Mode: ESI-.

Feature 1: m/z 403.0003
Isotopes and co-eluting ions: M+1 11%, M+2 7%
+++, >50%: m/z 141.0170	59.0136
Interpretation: Likely salt cluster ion: C8H15O12PNa3-. Elutes at 713 s. Energy setting: 40.

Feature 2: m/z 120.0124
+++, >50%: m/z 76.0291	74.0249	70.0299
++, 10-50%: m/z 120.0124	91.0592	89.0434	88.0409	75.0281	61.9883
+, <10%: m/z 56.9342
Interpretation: The ion is C3H6NO2S-. Elutes at 632 s. Energy setting: 40.

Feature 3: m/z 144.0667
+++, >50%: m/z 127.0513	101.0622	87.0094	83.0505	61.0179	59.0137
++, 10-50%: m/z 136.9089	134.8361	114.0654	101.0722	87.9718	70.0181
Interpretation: The ion is C6H10NO3-. The spectrum may be mixed. Elutes at 731 s. Energy setting: 40.

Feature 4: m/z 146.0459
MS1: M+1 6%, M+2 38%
+++, >50%: m/z 102.0567 [C4H8NO2- (CO2 lost)]
++, 10-50%: m/z 146.0460 [precursor]	128.0354 [C5H6NO3- (H2O lost)]
+, <10%: m/z 116.0350	100.1146	90.1251	85.0300	74.0248	59.0138
Interpretation: [M-H]- of C5H9NO4; probably glutamic acid, NC(CCC(=O)O)C(=O)O or a near isomer. Likely class: Carboxylic acids and derivatives. Elutes at 986 s. Energy setting: 40.
Structure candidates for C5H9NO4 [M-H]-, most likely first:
  glutamic acid, NC(CCC(=O)O)C(=O)O 48%
  none of these 52%

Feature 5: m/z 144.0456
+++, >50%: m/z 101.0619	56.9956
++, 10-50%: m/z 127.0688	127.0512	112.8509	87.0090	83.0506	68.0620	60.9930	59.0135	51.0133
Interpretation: No confident match or formula. The spectrum may be mixed. Elutes at 841 s. Energy setting: 40.

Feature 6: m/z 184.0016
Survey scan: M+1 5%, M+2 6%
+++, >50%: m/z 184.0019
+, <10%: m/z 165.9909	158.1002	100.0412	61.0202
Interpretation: Best ion formula, uncertain: C3H7NO6P-. Elutes at 630 s. Energy setting: 40.

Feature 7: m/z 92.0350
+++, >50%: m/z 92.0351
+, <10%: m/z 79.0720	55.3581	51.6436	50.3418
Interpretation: Best ion formula, uncertain: C2H6NO3-. A better scan would help confirm this. Elutes at 1011 s. Energy setting: 40.

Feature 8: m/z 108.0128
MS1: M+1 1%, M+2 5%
+++, >50%: m/z 63.9624
++, 10-50%: m/z 64.9702 [HO2S- (C2H5N lost)]
+, <10%: m/z 108.0129 [precursor]
Interpretation: [M-H]- of C2H7NO2S, probably Hypotaurine, NCCS(=O)O. Elutes at 589 s. Energy setting: 40.
Structure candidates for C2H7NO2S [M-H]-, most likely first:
  Hypotaurine, NCCS(=O)O 72%
  [methyl(sulfino)amino]methane, CN(C)S(=O)O 13%
  CCN[SH](=O)=O 3%
  none of these 12%

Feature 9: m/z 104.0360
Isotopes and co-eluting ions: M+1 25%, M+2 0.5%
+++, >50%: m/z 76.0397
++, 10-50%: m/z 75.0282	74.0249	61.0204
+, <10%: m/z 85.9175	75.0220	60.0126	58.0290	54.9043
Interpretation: Precursor loses CH2O to 74.0249. Low-mass fragments fit 74.0249 C2H4NO2-. Elutes at 638 s. Energy setting: 40.

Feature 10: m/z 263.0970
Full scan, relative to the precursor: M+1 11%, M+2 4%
+++, >50%: m/z 147.0677 [C7H7N4- (C5H8OS lost)]
+, <10%: m/z 233.0862
Interpretation: Likely formula C12H16N4OS ([M-H]-, ion C12H15N4OS-). Elutes at 643 s. Energy setting: 40.

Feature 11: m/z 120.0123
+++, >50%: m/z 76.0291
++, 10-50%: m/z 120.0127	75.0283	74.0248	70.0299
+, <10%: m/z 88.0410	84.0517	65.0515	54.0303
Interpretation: The ion is C3H6NO2S-. Elutes at 586 s. Energy setting: 40.

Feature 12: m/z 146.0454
+++, >50%: m/z 128.0354 [C5H6NO3- (H2O lost)]	102.0567 [C4H8NO2- (CO2 lost)]
++, 10-50%: m/z 146.0455 [precursor]	68.9602	59.0136 [C2H3O2- (C3H5NO2 lost)]
Interpretation: [M-H]- of C5H9NO4; probably glutamic acid, NC(CCC(=O)O)C(=O)O or a near isomer. Likely class: Carboxylic acids and derivatives. Elutes at 726 s. Energy setting: 40.
Structure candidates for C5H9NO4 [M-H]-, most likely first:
  glutamic acid, NC(CCC(=O)O)C(=O)O 43%
  none of these 57%

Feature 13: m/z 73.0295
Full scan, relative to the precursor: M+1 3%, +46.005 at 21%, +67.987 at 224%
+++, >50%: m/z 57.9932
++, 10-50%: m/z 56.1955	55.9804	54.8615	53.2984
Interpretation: The ion is C3H5O2-. May be an in-source fragment. Much of the strong signal is not assigned to this ion. Elutes at 568 s. Energy setting: 40.

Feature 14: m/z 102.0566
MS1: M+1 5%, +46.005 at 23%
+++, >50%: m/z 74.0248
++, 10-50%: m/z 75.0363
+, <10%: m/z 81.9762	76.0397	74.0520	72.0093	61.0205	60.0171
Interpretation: Precursor loses C2H4 to 74.0248. Low-mass fragments fit 74.0248 C2H4NO2-. Commonly read as 74.0248 (glycinate), though other structures fit. Elutes at 620 s. Energy setting: 40.

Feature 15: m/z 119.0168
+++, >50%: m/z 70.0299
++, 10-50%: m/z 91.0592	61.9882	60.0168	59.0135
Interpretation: Best ion formula, uncertain: C4H7O2S-. The call may need more than this one scan. Much of the strong signal is not assigned to this ion. The spectrum may be mixed. Elutes at 983 s. Energy setting: 40.

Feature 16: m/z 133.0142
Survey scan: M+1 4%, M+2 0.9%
+++, >50%: m/z 115.0037 [C4H3O4- (H2O lost)]
++, 10-50%: m/z 133.0144 [precursor]	71.0139 [C3H3O2- (CH2O3 lost)]
+, <10%: m/z 89.0251 [C3H5O3- (CO2 lost)]	72.9932 [C2HO3- (C2H4O2 lost)]	66.9321
Interpretation: [M-H]- of C4H6O5, probably Malic acid, O=C(O)CC(O)C(=O)O. Likely class: Hydroxy acids and derivatives. Elutes at 627 s. Energy setting: 40.
Structure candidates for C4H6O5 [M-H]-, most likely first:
  Malic acid, O=C(O)CC(O)C(=O)O 83%
  2,3-dihydroxy-4-oxobutanoic acid, O=CC(O)C(O)C(=O)O 3%
  none of these 14%

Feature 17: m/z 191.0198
+++, >50%: m/z 111.0087 [C5H3O3- (CH4O4 lost)]	59.0137 [C2H3O2- (C4H4O5 lost)]
++, 10-50%: m/z 117.0569	98.0724	87.0094 [C3H3O3- (C3H4O4 lost)]	85.0297 [C4H5O2- (C2H2O5 lost)]
Interpretation: [M-H]- of C6H8O7; probably Citric acid, O=C(O)CC(O)(CC(=O)O)C(=O)O or a near isomer. Likely class: Carboxylic acids and derivatives. The spectrum may be mixed. Elutes at 860 s. Energy setting: 40.
Structure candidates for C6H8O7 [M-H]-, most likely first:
  Citric acid, O=C(O)CC(O)(CC(=O)O)C(=O)O 46%
  none of these 54%

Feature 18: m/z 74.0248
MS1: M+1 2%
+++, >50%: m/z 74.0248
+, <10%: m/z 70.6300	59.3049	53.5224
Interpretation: The ion is C2H4NO2-. May be an in-source fragment. Elutes at 637 s. Energy setting: 40.

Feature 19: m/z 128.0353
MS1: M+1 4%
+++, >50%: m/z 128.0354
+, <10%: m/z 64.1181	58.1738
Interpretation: The ion is C5H6NO3-. This ion alone may not settle the call. Elutes at 622 s. Energy setting: 40.

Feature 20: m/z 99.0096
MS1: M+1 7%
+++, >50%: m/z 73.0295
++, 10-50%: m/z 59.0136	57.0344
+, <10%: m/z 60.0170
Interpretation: Best ion formula, uncertain: C4H3O3-. Much of the strong signal is not assigned to this ion. Elutes at 578 s. Energy setting: 40.

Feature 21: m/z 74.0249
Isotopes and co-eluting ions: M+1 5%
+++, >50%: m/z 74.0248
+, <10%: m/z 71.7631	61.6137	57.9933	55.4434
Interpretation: The ion is C2H4NO2-. May be an in-source fragment. Elutes at 945 s. Energy setting: 40.

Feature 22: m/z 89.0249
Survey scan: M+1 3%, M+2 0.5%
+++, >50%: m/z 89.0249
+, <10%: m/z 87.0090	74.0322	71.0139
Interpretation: Likely formula C3H6O3 ([M-H]-, ion C3H5O3-). Elutes at 797 s. Energy setting: 40.

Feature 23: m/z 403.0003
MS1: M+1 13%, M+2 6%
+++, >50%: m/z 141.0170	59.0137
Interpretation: Likely salt cluster ion: C8H15O12PNa3-. Elutes at 729 s. Energy setting: 40.

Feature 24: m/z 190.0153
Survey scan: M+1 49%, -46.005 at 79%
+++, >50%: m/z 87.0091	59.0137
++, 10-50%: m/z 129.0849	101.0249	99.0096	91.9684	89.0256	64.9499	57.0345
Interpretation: No confident match or formula. Elutes at 561 s. Energy setting: 40.

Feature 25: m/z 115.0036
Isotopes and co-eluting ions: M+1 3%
+++, >50%: m/z 71.0139 [C3H3O2- (CO2 lost)]
++, 10-50%: m/z 115.0037 [precursor]
+, <10%: m/z 93.3211	75.8205	73.3615	71.4929	61.5964	57.6920
Interpretation: [M-H-H2O]- of C4H6O5, probably Malic acid, O=C(O)CC(O)C(=O)O. This ion alone may not settle the call. Elutes at 622 s. Energy setting: 40.

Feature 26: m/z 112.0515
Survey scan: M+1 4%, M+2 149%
+++, >50%: m/z 112.0516 [precursor]
+, <10%: m/z 107.8857	73.0676	70.0299 [C3H4NO- (CH2N2 lost)]	68.0016 [C2N2O-•]	63.0501
Interpretation: Likely formula C4H7N3O ([M-H]-, ion C4H6N3O-). Elutes at 599 s. Energy setting: 40.

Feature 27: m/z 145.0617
+++, >50%: m/z 145.0616 [precursor]	127.0513 [C5H7N2O2- (H2O lost)]	101.0622
++, 10-50%: m/z 128.0352 [C5H6NO3- (NH3 lost)]	114.0655	109.0407 [C5H5N2O- (2 H2O lost)]	102.0565 [C4H8NO2- (HNCO lost)]	98.0714	87.0089 [C3H3O3- (C2H6N2 lost)]	83.0507	82.9893	74.0249 [C2H4NO2- (C3H5NO lost)]	64.0529	60.9931 [CHO3- (C4H8N2 lost)]
Interpretation: [M-H]- of C5H10N2O3; probably Glutamine, NC(=O)CCC(N)C(=O)O or a near isomer. Likely class: Carboxylic acids and derivatives. The spectrum may be mixed. Elutes at 949 s. Energy setting: 40.
Structure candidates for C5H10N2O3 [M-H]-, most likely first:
  Glutamine, NC(=O)CCC(N)C(=O)O 40%
  none of these 60%

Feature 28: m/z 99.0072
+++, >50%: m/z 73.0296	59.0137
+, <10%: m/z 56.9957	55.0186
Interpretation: Best ion formula, uncertain: C4H3O3-. Much of the strong signal is not assigned to this ion. Elutes at 903 s. Energy setting: 40.

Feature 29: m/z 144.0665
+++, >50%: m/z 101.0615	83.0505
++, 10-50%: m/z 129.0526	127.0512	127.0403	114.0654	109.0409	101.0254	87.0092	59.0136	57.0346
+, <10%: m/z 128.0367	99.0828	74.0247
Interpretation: Precursor loses HNCO to 101.0615. Low-mass fragments fit 127.0403 C6H7O3-, 87.0092 C3H3O3-, 83.0505 C5H7O-, 74.0247 C2H4NO2-, 59.0136 C2H3O2-, 57.0346 C3H5O-. The spectrum may be mixed. Elutes at 545 s. Energy setting: 40.

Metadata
Organism: Mus musculus
MS platform: Thermo Q Exactive Orbitrap
This injection: treatment: none (no isotopic labeling); extract: 80% methanol; genotype: wild type; material: embryonic stem cell derived eye organoids; strain: Rx-GFP knock-in EB5 embryonic stem cell line
Project: Natural abundance of isotopic metabolite detection in mouse eye orgnaoids.
